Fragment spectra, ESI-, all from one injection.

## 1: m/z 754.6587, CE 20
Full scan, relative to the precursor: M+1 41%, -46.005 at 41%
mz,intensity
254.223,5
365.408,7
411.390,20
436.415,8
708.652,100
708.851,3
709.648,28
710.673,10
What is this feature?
Composition C45H88NO7-; not identified further. A better scan would help confirm this. (p = 0.98). RT 6.2 min.
Peaks: 436.415 C28H54NO2-; 708.652 C44H86NO5-

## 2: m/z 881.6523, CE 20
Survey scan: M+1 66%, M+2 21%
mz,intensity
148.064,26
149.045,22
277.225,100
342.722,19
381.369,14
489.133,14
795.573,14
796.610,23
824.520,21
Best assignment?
Ion formula probably C54H89O9-. A better scan would help confirm this. Some main peaks are unassigned, so the spectrum may be mixed. RT 5.7 min.

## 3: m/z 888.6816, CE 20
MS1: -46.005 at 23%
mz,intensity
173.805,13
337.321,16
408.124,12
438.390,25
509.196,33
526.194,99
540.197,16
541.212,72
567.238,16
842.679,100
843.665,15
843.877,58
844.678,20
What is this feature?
Ion formula probably C49H94NO12-. Some main peaks are unassigned, so the spectrum may be mixed. RT 5.3 min.

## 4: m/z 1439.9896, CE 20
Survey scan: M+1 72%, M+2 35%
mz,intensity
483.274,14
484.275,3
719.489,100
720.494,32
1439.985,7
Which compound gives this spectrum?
Ion formula probably C76H145O20P2-. This ion alone may not settle the call. Some main peaks are unassigned, so the spectrum may be mixed. RT 3.9 min.

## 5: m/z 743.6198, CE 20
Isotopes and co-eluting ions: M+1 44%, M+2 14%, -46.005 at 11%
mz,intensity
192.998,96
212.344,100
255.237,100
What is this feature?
Ion formula probably C47H83O6-. A better scan would help confirm this. Some main peaks are unassigned, so the spectrum may be mixed. RT 5.7 min.

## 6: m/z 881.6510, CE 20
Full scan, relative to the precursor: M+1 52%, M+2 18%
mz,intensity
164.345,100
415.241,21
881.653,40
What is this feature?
Ion formula probably C54H89O9-. A better scan would help confirm this. Some main peaks are unassigned, so the spectrum may be mixed. RT 5.6 min.

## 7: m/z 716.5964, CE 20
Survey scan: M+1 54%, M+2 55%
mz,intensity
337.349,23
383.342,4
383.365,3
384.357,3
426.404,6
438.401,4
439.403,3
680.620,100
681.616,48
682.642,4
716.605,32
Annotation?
Tentatively the lipid Cer 42:1;O4 (C42H83NO5, [M+Cl]-). This ion alone may not settle the call. (p = 0.66). RT 5.7 min.
Peaks: 680.620 C42H82NO5-

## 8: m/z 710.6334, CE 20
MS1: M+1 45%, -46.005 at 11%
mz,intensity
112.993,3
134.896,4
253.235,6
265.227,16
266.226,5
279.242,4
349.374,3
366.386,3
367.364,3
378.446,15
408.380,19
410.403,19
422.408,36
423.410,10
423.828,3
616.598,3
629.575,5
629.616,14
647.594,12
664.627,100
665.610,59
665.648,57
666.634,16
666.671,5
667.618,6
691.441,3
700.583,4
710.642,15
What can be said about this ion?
Composition C43H84NO6-; not identified further. A better scan would help confirm this. RT 5.9 min.

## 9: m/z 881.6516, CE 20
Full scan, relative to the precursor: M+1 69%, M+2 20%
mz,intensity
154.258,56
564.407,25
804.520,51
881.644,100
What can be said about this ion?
Ion formula probably C54H89O9-. A better scan would help confirm this. RT 5.7 min.

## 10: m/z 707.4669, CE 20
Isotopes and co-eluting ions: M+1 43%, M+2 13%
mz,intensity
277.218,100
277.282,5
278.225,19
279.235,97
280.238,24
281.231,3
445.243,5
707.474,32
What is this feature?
Composition C40H68O8P-; not identified further. A better scan would help confirm this. RT 3.7 min.

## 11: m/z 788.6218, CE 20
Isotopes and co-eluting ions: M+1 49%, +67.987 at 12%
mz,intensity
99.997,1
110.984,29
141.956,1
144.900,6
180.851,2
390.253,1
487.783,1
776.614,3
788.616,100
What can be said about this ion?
Ion formula probably C44H87NO8P-. A better scan would help confirm this. (p = 0.89). RT 5.0 min.
Peaks: 110.984 CH4O4P-; 788.616 C44H87NO8P- (precursor)

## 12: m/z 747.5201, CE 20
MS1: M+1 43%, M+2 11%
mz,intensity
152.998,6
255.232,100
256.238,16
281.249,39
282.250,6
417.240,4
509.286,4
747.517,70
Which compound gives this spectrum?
Ion formula probably C40H76O10P-. RT 4.0 min.
Peaks: 255.232 C16H31O2-; 281.249 C18H33O2-; 747.517 C40H76O10P- (precursor)

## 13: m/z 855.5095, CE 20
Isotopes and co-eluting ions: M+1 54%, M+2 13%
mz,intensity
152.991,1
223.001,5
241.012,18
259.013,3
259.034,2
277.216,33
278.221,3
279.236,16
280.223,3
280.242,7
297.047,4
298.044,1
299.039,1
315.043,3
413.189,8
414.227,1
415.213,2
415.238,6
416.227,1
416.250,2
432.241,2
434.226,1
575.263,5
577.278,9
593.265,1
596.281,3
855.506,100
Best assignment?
Probably PI 36:5, C45H77O13P, as [M-H]-. A better scan would help confirm this. (p = 0.77). RT 3.4 min.
Peaks: 223.001 C6H8O7P-; 241.012 C6H10O8P-; 277.216 C18H29O2-; 315.043 C16H12O5P-; 415.213 C24H31O6-; 415.238 C25H36O3P-; 575.263 C27H44O11P-; 577.278 C27H46O11P-; 855.506 C45H76O13P- (precursor)

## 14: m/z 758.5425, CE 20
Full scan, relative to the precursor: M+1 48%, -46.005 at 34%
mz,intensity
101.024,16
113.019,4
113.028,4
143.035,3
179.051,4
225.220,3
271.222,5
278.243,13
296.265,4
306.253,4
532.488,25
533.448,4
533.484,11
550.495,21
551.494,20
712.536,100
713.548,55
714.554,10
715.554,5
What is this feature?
Composition C41H76NO11-; not identified further. A better scan would help confirm this. (p = 0.94). RT 3.8 min.
Peaks: 101.024 C4H5O3-; 532.488 C38H62N-; 712.536 C40H74NO9-; 714.554 C40H76NO9-

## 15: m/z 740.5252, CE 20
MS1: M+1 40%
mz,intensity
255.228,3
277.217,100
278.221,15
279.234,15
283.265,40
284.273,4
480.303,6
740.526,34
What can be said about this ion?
Tentatively the lipid PE 36:3 (C41H76NO8P, [M-H]-). (p = 0.50). RT 4.4 min.
Peaks: 277.217 C18H29O2-; 279.234 C18H31O2-; 283.265 C18H35O2-; 740.526 C41H75NO8P- (precursor)

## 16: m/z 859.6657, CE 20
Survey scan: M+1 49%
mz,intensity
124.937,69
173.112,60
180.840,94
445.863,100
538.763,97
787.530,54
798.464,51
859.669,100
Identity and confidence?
Ion formula probably C52H91O9-. A better scan would help confirm this. Some main peaks are unassigned, so the spectrum may be mixed. RT 6.2 min.

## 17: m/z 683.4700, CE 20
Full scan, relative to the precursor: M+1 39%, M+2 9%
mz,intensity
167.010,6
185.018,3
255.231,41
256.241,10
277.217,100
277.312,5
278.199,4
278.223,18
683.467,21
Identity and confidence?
Likely formula C38H69O8P ([M-H]-, ion C38H68O8P-). A better scan would help confirm this. (p = 0.91). RT 3.9 min.
Peaks: 277.217 C18H29O2-; 683.467 C38H68O8P- (precursor)
Candidates for C38H69O8P [M-H]-, with the chance of each: CCC=CCC=CCC=CCCCCCCCC(=O)OC(COC(=O)CCCCCCCCCCCCCCC)COP(=O)(O)OC (0.25); CCC=CCC=CCC=CCCCCCCCC(=O)OCC(COP(=O)(O)OC)OC(=O)CCCCCCCCCCCCCCC (in silico) (0.04); not listed (0.71)

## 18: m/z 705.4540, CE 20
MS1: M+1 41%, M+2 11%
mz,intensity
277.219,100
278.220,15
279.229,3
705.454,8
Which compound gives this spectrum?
Composition C40H66O8P-; not identified further. A better scan would help confirm this. RT 3.5 min.

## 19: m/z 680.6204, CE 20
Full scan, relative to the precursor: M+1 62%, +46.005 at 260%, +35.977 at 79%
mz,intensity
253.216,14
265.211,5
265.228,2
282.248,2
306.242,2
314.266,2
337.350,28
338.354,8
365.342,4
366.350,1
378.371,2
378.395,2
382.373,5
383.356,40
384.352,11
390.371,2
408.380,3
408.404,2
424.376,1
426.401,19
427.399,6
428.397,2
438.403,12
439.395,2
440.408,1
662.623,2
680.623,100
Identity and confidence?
Composition C42H82NO5-; not identified further. A better scan would help confirm this. RT 5.7 min.

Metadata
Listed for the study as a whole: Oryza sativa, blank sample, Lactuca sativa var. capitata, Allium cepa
Instrument: Waters Xevo G2 Q-Tof
Sample: cultivar: sugar moon; growth med: soil (promix and vermiculite); tissue: leaf, stem; organism: Citrullus lanatus subsp. Vulgaris
Title: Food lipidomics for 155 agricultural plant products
